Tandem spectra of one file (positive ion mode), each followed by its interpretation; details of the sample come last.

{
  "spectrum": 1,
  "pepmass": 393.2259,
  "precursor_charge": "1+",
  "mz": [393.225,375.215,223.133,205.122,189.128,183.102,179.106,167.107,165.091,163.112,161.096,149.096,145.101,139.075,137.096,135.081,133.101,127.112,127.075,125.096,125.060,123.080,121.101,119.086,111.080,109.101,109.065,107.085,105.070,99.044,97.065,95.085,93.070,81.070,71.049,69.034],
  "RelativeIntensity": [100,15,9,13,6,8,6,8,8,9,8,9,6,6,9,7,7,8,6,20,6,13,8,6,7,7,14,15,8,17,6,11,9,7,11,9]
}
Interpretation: C20H34NaO6+; most likely C20H34O6 as [M+Na]+. No structure assigned. Retention time: 3.9 min.
Peak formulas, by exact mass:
69.034 C4H5O+
71.049 C4H7O+
81.070 C6H9+
93.070 C7H9+
95.085 C7H11+
97.065 C6H9O+
99.044 C5H7O2+
105.070 C8H9+
107.085 C8H11+
109.065 C7H9O+
109.101 C8H13+
111.080 C7H11O+
119.086 C9H11+
121.101 C9H13+
123.080 C8H11O+
125.060 C7H9O2+
125.096 C8H13O+
127.075 C7H11O2+
127.112 C8H15O+
133.101 C10H13+
135.081 C9H11O+
137.096 C9H13O+
139.075 C8H11O2+
145.101 C11H13+
149.096 C10H13O+
161.096 C11H13O+
163.112 C11H15O+
165.091 C10H13O2+
167.107 C10H15O2+
179.106 C11H15O2+
183.102 C10H15O3+
189.128 C13H17O+
205.122 C13H17O2+
223.133 C13H19O3+
375.215 C20H32NaO5+ (H2O lost)
393.225 C20H34NaO6+ precursor

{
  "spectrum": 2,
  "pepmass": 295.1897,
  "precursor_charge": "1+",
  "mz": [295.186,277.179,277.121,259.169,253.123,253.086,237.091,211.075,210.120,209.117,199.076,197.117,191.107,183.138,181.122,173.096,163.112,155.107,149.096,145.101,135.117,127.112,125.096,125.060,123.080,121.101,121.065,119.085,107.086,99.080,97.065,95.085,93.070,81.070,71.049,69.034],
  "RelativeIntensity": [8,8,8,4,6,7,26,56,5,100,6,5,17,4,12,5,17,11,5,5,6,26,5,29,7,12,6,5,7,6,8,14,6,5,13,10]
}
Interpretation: C17H27O4+; most likely C17H26O4 as [M+H]+. No structure assigned. Retention time: 3.9 min.
Peak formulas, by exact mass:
69.034 C4H5O+
71.049 C4H7O+
81.070 C6H9+
93.070 C7H9+
95.085 C7H11+
97.065 C6H9O+
99.080 C6H11O+
107.086 C8H11+
119.085 C9H11+
121.065 C8H9O+
121.101 C9H13+
123.080 C8H11O+
125.060 C7H9O2+
125.096 C8H13O+
127.112 C8H15O+
135.117 C10H15+
145.101 C11H13+
149.096 C10H13O+
155.107 C9H15O2+
163.112 C11H15O+
181.122 C11H17O2+
183.138 C11H19O2+
191.107 C12H15O2+
197.117 C11H17O3+ (C6H10O lost)
209.117 C12H17O3+ (C5H10O lost)
259.169 C17H23O2+ (2 H2O lost)
277.179 C17H25O3+ (H2O lost)

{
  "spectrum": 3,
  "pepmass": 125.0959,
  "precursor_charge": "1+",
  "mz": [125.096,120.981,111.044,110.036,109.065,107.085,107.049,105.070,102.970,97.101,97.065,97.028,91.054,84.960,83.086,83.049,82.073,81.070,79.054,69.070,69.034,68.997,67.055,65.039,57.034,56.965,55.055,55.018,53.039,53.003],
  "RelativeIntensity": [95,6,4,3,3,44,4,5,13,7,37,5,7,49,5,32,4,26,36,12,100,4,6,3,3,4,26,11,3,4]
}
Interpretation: C8H13O+; most likely C8H12O as [M+H]+. No structure assigned. Retention time: 3.9 min.
Peak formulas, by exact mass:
55.018 C3H3O+ (C5H10 lost)
55.055 C4H7+ (C4H6O lost)
67.055 C5H7+ (C3H6O lost)
69.034 C4H5O+ (C4H8 lost)
69.070 C5H9+ (C3H4O lost)
79.054 C6H7+ (C2H6O lost)
81.070 C6H9+ (C2H4O lost)
83.049 C5H7O+ (C3H6 lost)
83.086 C6H11+ (C2H2O lost)
91.054 C7H7+ (CH6O lost)
97.065 C6H9O+ (C2H4 lost)
97.101 C7H13+ (CO lost)
107.085 C8H11+ (H2O lost)
125.096 C8H13O+ precursor
Structure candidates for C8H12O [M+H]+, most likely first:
3,6-dimethylcyclohex-3-en-1-one, CC1=CCC(C)C(=O)C1 0.04
4,5-dimethylcyclohex-3-en-1-one, CC1=CCC(=O)CC1C 0.04
3,5-Dimethyl-2-cyclohexen-1-one, CC1=CC(=O)CC(C)C1 0.03
something else 0.89

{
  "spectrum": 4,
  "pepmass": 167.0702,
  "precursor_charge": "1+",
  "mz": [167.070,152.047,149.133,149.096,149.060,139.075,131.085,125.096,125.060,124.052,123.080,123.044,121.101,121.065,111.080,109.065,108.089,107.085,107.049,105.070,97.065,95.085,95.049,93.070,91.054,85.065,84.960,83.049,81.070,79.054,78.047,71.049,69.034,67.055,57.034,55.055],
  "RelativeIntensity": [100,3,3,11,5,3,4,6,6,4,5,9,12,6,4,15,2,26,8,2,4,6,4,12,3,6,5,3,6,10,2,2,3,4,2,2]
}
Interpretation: C9H11O3+; most likely C9H10O3 as [M+H]+. No structure assigned. Retention time: 3.9 min.
Peak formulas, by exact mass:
55.055 C4H7+
57.034 C3H5O+
67.055 C5H7+
69.034 C4H5O+ (C5H6O2 lost)
71.049 C4H7O+ (C5H4O2 lost)
79.054 C6H7+ (C3H4O3 lost)
81.070 C6H9+ (C3H2O3 lost)
83.049 C5H7O+ (C4H4O2 lost)
85.065 C5H9O+ (C4H2O2 lost)
91.054 C7H7+ (C2H4O3 lost)
93.070 C7H9+ (C2H2O3 lost)
95.049 C6H7O+ (C3H4O2 lost)
95.085 C7H11+ (C2O3 lost)
97.065 C6H9O+ (C3H2O2 lost)
105.070 C8H9+ (CH2O3 lost)
107.049 C7H7O+ (C2H4O2 lost)
109.065 C7H9O+ (C2H2O2 lost)
111.080 C7H11O+ (C2O2 lost)
121.065 C8H9O+ (CH2O2 lost)
123.044 C7H7O2+ (C2H4O lost)
123.080 C8H11O+ (CO2 lost)
124.052 C7H8O2+•
125.060 C7H9O2+ (C2H2O lost)
139.075 C8H11O2+ (CO lost)
149.060 C9H9O2+ (H2O lost)
152.047 C8H8O3+•
167.070 C9H11O3+ precursor

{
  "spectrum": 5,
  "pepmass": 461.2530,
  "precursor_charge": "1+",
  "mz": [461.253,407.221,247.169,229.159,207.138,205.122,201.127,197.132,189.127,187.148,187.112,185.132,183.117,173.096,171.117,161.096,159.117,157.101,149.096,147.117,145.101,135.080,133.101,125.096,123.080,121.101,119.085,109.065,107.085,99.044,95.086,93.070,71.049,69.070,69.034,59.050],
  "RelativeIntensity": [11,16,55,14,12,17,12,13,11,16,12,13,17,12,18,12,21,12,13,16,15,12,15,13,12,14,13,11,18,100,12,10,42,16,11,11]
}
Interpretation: C26H37O7+; most likely C26H36O7 as [M+H]+. No structure assigned. Retention time: 3.9 min.
Peak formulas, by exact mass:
59.050 C3H7O+
69.034 C4H5O+
69.070 C5H9+
71.049 C4H7O+
93.070 C7H9+
95.086 C7H11+
99.044 C5H7O2+
107.085 C8H11+
109.065 C7H9O+
119.085 C9H11+
121.101 C9H13+
123.080 C8H11O+
125.096 C8H13O+
133.101 C10H13+
135.080 C9H11O+
145.101 C11H13+
147.117 C11H15+
149.096 C10H13O+
157.101 C12H13+
159.117 C12H15+
161.096 C11H13O+
171.117 C13H15+
173.096 C12H13O+
183.117 C14H15+
185.132 C14H17+
187.112 C13H15O+
187.148 C14H19+
189.127 C13H17O+
197.132 C15H17+
201.127 C14H17O+
205.122 C13H17O2+
207.138 C13H19O2+
229.159 C16H21O+
247.169 C16H23O2+
407.221 C26H31O4+ (3 H2O lost)
461.253 C26H37O7+ precursor

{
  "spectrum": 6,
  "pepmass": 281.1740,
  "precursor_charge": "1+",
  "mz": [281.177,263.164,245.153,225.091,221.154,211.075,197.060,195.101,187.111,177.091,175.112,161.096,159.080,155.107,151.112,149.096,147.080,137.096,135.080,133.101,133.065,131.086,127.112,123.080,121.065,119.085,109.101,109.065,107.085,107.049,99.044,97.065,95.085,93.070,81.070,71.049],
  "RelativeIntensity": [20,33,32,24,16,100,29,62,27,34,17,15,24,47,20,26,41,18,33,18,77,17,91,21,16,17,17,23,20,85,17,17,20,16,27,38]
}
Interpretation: C16H25O4+; most likely C16H24O4 as [M+H]+. No structure assigned. Retention time: 4.0 min.
Peak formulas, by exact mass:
71.049 C4H7O+
81.070 C6H9+
93.070 C7H9+
95.085 C7H11+
97.065 C6H9O+
99.044 C5H7O2+
107.049 C7H7O+
107.085 C8H11+
109.065 C7H9O+
109.101 C8H13+
119.085 C9H11+
121.065 C8H9O+
123.080 C8H11O+
127.112 C8H15O+
131.086 C10H11+
133.065 C9H9O+
133.101 C10H13+
135.080 C9H11O+
137.096 C9H13O+
147.080 C10H11O+
149.096 C10H13O+
151.112 C10H15O+
155.107 C9H15O2+
161.096 C11H13O+
175.112 C12H15O+
177.091 C11H13O2+
187.111 C13H15O+ (C3H10O3 lost)
195.101 C11H15O3+ (C5H10O lost)
221.154 C14H21O2+ (C2H4O2 lost)
245.153 C16H21O2+ (2 H2O lost)
263.164 C16H23O3+ (H2O lost)
281.177 C16H25O4+ precursor

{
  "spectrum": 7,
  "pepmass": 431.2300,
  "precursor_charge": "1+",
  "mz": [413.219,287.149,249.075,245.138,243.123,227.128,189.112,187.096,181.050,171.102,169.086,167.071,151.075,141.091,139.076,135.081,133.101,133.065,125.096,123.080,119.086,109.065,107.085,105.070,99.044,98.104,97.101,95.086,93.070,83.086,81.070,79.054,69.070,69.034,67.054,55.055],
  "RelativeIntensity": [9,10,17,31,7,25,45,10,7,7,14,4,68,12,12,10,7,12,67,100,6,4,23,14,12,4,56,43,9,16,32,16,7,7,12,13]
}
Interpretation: Small ions: 171.102 C9H15O3+, 169.086 C9H13O3+, 151.075 C9H11O2+, 141.091 C8H13O2+, 139.076 C8H11O2+, 135.081 C9H11O+, 133.101 C10H13+, 125.096 C8H13O+, 123.080 C8H11O+, 119.086 C9H11+, 107.085 C8H11+, 105.070 C8H9+, 99.044 C5H7O2+, 97.101 C7H13+, 95.086 C7H11+, 93.070 C7H9+, 83.086 C6H11+, 81.070 C6H9+, 79.054 C6H7+, 69.070 C5H9+, 69.034 C4H5O+, 67.054 C5H7+, 55.055 C4H7+. Candidate ion formulas, none certain: C20H36N2O6P+ (100% of fragment height). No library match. Retention time: 4.0 min.

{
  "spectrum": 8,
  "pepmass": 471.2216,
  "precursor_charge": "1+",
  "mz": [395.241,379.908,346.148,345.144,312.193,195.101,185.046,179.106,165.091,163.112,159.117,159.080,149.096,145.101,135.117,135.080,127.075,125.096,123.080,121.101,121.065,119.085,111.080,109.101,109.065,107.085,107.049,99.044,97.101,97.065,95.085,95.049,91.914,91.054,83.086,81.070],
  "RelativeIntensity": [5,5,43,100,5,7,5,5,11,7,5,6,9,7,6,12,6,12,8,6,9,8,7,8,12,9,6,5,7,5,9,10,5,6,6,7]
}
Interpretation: Small ions: 163.112 C11H15O+, 149.096 C10H13O+, 145.101 C11H13+, 135.117 C10H15+, 135.080 C9H11O+, 127.075 C7H11O2+, 125.096 C8H13O+, 123.080 C8H11O+, 121.101 C9H13+, 121.065 C8H9O+, 119.085 C9H11+, 111.080 C7H11O+, 109.101 C8H13+, 109.065 C7H9O+, 107.085 C8H11+, 107.049 C7H7O+, 99.044 C5H7O2+, 97.101 C7H13+, 97.065 C6H9O+, 95.085 C7H11+, 95.049 C6H7O+, 91.054 C7H7+, 83.086 C6H11+, 81.070 C6H9+. No confident formula. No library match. Retention time: 4.0 min.

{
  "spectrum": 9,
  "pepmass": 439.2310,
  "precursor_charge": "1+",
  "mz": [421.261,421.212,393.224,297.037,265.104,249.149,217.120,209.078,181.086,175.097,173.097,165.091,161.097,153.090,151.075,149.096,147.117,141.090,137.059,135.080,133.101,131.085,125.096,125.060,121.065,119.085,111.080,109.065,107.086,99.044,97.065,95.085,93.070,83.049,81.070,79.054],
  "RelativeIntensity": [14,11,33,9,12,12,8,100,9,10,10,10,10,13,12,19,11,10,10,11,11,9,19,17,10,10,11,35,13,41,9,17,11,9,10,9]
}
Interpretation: Small ions: 165.091 C10H13O2+, 149.096 C10H13O+, 147.117 C11H15+, 135.080 C9H11O+, 133.101 C10H13+, 131.085 C10H11+, 125.096 C8H13O+, 125.060 C7H9O2+, 121.065 C8H9O+, 119.085 C9H11+, 111.080 C7H11O+, 109.065 C7H9O+, 107.086 C8H11+, 99.044 C5H7O2+, 97.065 C6H9O+, 95.085 C7H11+, 93.070 C7H9+, 83.049 C5H7O+, 81.070 C6H9+, 79.054 C6H7+. No confident formula. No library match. Retention time: 4.0 min.

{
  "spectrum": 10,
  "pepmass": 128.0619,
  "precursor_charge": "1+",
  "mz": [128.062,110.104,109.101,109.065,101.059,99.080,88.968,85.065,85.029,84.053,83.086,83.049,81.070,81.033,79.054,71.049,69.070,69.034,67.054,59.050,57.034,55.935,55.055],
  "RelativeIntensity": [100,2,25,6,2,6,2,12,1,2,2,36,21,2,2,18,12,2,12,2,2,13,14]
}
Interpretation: No confident formula. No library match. Retention time: 4.0 min.

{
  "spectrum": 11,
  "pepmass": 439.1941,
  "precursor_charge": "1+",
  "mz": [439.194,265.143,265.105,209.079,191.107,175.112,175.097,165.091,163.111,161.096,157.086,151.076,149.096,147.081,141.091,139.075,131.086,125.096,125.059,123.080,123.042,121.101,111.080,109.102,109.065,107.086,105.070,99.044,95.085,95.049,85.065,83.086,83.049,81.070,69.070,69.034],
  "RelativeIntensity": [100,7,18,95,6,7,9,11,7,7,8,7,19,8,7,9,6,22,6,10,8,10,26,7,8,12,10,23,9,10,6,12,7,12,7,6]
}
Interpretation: C20H32NaO9+; most likely C20H32O9 as [M+Na]+. No structure assigned. A better scan would help confirm this. Retention time: 4.0 min.
Peak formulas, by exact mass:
69.034 C4H5O+
69.070 C5H9+
81.070 C6H9+
83.049 C5H7O+
83.086 C6H11+
85.065 C5H9O+
95.049 C6H7O+
95.085 C7H11+
99.044 C5H7O2+
105.070 C8H9+
107.086 C8H11+
109.065 C7H9O+
109.102 C8H13+
111.080 C7H11O+
121.101 C9H13+
123.042 C5H8NaO2+
123.080 C8H11O+
125.059 C7H9O2+
125.096 C8H13O+
131.086 C10H11+
139.075 C8H11O2+
141.091 C8H13O2+
147.081 C10H11O+
149.096 C10H13O+
151.076 C9H11O2+
157.086 C8H13O3+
161.096 C11H13O+
163.111 C11H15O+
165.091 C10H13O2+
175.097 C8H15O4+
175.112 C12H15O+
191.107 C12H15O2+
209.079 C9H14NaO4+
265.105 C12H18NaO5+
265.143 C15H21O4+
439.194 C20H32NaO9+ precursor

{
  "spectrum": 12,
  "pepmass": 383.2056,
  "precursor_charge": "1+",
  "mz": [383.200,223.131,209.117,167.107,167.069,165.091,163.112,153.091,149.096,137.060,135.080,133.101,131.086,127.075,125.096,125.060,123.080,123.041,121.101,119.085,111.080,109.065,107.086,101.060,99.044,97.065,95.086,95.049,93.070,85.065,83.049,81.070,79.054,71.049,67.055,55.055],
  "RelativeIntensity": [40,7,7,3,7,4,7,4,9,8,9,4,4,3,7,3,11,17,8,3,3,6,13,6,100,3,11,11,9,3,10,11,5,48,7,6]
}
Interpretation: Ion formula probably C20H31O7+. Another ion of the same compound would help confirm this. Retention time: 4.0 min.
Peak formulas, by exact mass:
55.055 C4H7+
67.055 C5H7+
71.049 C4H7O+
79.054 C6H7+
81.070 C6H9+
83.049 C5H7O+
93.070 C7H9+
95.049 C6H7O+
95.086 C7H11+
99.044 C5H7O2+
101.060 C5H9O2+
107.086 C8H11+
109.065 C7H9O+
121.101 C9H13+
123.080 C8H11O+
125.096 C8H13O+
135.080 C9H11O+
137.060 C8H9O2+
149.096 C10H13O+
163.112 C11H15O+
209.117 C12H17O3+

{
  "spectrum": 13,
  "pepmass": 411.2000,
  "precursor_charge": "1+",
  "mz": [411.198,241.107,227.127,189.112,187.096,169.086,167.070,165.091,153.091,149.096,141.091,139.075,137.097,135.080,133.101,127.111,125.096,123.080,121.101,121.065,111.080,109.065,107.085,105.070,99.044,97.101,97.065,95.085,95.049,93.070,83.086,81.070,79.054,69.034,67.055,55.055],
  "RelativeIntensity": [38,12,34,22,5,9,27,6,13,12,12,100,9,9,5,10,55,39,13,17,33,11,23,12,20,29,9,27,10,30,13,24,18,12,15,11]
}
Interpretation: Ion formula probably C21H31O8+. Retention time: 4.0 min.
Peak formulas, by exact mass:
55.055 C4H7+
67.055 C5H7+
69.034 C4H5O+
79.054 C6H7+
81.070 C6H9+
83.086 C6H11+
93.070 C7H9+
95.049 C6H7O+
95.085 C7H11+
97.065 C6H9O+
97.101 C7H13+
99.044 C5H7O2+
105.070 C8H9+
107.085 C8H11+
109.065 C7H9O+
111.080 C7H11O+
121.065 C8H9O+
121.101 C9H13+
123.080 C8H11O+
125.096 C8H13O+
127.111 C8H15O+
133.101 C10H13+
135.080 C9H11O+
137.097 C9H13O+
139.075 C8H11O2+
141.091 C8H13O2+
149.096 C10H13O+
153.091 C9H13O2+
165.091 C10H13O2+
167.070 C9H11O3+
169.086 C9H13O3+
187.096 C9H15O4+
189.112 C9H17O4+
227.127 C12H19O4+
241.107 C12H17O5+
411.198 C21H31O8+ precursor

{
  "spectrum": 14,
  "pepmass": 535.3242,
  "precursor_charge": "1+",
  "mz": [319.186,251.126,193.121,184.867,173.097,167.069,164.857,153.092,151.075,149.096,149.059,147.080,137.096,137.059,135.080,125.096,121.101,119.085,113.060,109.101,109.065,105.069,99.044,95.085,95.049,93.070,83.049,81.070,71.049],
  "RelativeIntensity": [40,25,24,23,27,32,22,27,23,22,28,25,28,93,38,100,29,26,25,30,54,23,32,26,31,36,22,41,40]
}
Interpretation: Small ions: 149.096 C10H13O+, 137.096 C9H13O+, 135.080 C9H11O+, 125.096 C8H13O+, 121.101 C9H13+, 119.085 C9H11+, 113.060 C6H9O2+, 109.101 C8H13+, 109.065 C7H9O+, 99.044 C5H7O2+, 95.085 C7H11+, 95.049 C6H7O+, 93.070 C7H9+, 83.049 C5H7O+, 81.070 C6H9+, 71.049 C4H7O+. No confident formula. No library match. Retention time: 4.0 min.

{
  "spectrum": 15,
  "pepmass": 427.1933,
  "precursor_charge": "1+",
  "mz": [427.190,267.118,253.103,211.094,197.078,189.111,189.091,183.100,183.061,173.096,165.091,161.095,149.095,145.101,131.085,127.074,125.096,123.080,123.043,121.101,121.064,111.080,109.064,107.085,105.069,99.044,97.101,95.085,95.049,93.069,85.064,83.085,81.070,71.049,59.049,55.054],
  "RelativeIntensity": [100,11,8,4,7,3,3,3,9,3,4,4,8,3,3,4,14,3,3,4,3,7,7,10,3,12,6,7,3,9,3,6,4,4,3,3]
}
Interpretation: Small ions: 173.096 C12H13O+, 131.085 C10H11+, 125.096 C8H13O+, 123.080 C8H11O+, 121.101 C9H13+, 121.064 C8H9O+, 111.080 C7H11O+, 107.085 C8H11+, 105.069 C8H9+, 99.044 C5H7O2+, 97.101 C7H13+, 95.085 C7H11+, 95.049 C6H7O+, 93.069 C7H9+, 85.064 C5H9O+, 83.085 C6H11+, 81.070 C6H9+, 71.049 C4H7O+, 59.049 C3H7O+, 55.054 C4H7+. No confident formula. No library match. Retention time: 4.1 min.

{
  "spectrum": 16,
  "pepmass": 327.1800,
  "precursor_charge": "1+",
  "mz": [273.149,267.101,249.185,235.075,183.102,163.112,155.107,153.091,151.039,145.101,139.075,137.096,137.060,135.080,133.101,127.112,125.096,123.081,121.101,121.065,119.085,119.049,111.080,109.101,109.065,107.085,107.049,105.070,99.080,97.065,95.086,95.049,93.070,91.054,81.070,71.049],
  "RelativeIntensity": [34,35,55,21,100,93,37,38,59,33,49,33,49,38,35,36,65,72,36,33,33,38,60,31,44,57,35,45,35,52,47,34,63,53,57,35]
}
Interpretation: Ion formula probably C17H27O6+. Retention time: 4.1 min.
Peak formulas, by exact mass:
71.049 C4H7O+
81.070 C6H9+
91.054 C7H7+
93.070 C7H9+
95.049 C6H7O+
95.086 C7H11+
97.065 C6H9O+
99.080 C6H11O+
105.070 C8H9+
107.049 C7H7O+
107.085 C8H11+
109.065 C7H9O+
109.101 C8H13+
111.080 C7H11O+
119.049 C8H7O+
119.085 C9H11+
121.065 C8H9O+
121.101 C9H13+
123.081 C8H11O+
125.096 C8H13O+
127.112 C8H15O+
133.101 C10H13+
135.080 C9H11O+
137.060 C8H9O2+
137.096 C9H13O+
139.075 C8H11O2+
145.101 C11H13+
151.039 C8H7O3+
153.091 C9H13O2+
155.107 C9H15O2+
163.112 C11H15O+
183.102 C10H15O3+
249.185 C16H25O2+ (CH2O4 lost)
273.149 C17H21O3+ (3 H2O lost)

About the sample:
Sample origin: Homo sapiens
Acquired on: Q Exactive
Study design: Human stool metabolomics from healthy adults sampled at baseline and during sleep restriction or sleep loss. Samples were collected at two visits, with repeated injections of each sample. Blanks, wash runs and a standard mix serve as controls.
This injection: time: visit 2; treatment: baseline (normal sleep); method: C18 reverse phase, positive mode, Q Exactive; material: stool; extract: ethanol-water (9:1)
Dataset: ONR Primary - Stool
Tags: metabolomics, GNPS, Humans, Sleep
